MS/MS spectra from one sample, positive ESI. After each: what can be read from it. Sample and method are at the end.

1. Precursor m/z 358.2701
strong (>30%): 358.2683 [precursor] 114.0915 [C6H12NO+] 74.0971 [C4H12N+]
medium (5-30%): 341.2415 305.1022 245.1861 [C12H25N2O3+] 228.1587 227.1748 218.9047 152.0702 [C8H10NO2+] 124.0759 [C7H10NO+] 100.1121 [C6H14N+] 87.0446 [C4H7O2+] 57.0705 [C4H9+]
Identity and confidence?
[M+H]+ of C18H35N3O4; a weak lead is 6-[6-(6-aminohexanoylamino)hexanoylamino]hexanoic acid, NCCCCCC(=O)NCCCCCC(=O)NCCCCCC(=O)O or something close to it. Retention 140 s.
Ranked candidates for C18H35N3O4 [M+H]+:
- 6-[6-(6-aminohexanoylamino)hexanoylamino]hexanoic acid, NCCCCCC(=O)NCCCCCC(=O)NCCCCCC(=O)O 0.41
- other 0.59

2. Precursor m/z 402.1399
strong (>30%): 74.0971 [C4H12N+]
medium (5-30%): 367.1009 349.0904 339.1050 321.0957 275.0918 [C15H15O5+] 57.0705 [C4H9+]
weak (<5%): 331.1174 303.3296 303.0851 285.0769 231.1001 99.0443 69.0342 [C4H5O+]
Annotation?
Ion formula probably C17H24NO10+. Another ion of the same compound would help confirm this. Retention 141 s.

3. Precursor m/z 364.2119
strong (>30%): 364.2150 [precursor]
medium (5-30%): 346.1349 332.1859 [C19H26NO4+] 124.1125 [C8H14N+] 74.0971 [C4H12N+]
weak (<5%): 346.0927 332.2268 318.1368 318.0977 303.3258 300.1255 300.0889 272.1306 258.1162
What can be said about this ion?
Ion formula probably C20H30NO5+. Retention 142 s.

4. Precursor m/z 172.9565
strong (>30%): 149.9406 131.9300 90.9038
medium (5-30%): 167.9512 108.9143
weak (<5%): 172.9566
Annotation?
Reads as inorganic or metal-containing ion. Retention 142 s.

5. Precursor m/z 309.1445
strong (>30%): 309.1442 [precursor] 291.1330 291.0953
medium (5-30%): 292.0810 263.1381 263.0985 246.1125 [C14H16NO3+] 245.0828 217.0839 175.0754 [C11H11O2+] 173.0963 [C12H13O+] 159.0806 [C11H11O+] 147.0807 [C10H11O+] 145.1010 [C11H13+]
Annotation?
Composition C15H21N2O5+; not identified further. A better scan would help confirm this. Retention 143 s.

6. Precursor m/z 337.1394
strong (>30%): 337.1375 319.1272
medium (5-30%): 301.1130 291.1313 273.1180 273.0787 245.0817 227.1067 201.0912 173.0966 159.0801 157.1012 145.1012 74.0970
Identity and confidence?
Fragments with one fitting formula: 157.1012 C12H13+, 145.1012 C11H13+, 74.0970 C4H12N+. Retention 144 s.

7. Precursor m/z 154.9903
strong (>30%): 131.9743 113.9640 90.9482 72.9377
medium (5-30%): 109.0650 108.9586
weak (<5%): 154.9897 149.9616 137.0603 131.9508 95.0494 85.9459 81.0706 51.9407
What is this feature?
Reads as inorganic or metal-containing ion. Retention 145 s.

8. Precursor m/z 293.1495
strong (>30%): 293.1499 [precursor]
medium (5-30%): 275.1384 275.1000 261.1258 248.1272 247.0951 231.1501 [C14H19N2O+] 231.1131 [C13H15N2O2+] 229.0854 204.1012 201.0902 173.0960 [C12H13O+] 159.0805 [C11H11O+] 131.0854 [C10H11+]
What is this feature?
Ion formula probably C15H21N2O4+. Retention 145 s.

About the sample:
Source given for the study: environmental samples
Mass spectrometer: Q Exactive
Sample metadata: setting: shipboard incubation experiment; time: start (T0); material: seawater dissolved organic matter (PPL extract); method: LC-MS/MS positive mode, Q Exactive; depth: 125m
Title: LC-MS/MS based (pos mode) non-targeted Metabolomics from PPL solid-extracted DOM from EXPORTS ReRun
Keywords: dom, EXPORTS, Marine Metabolomics
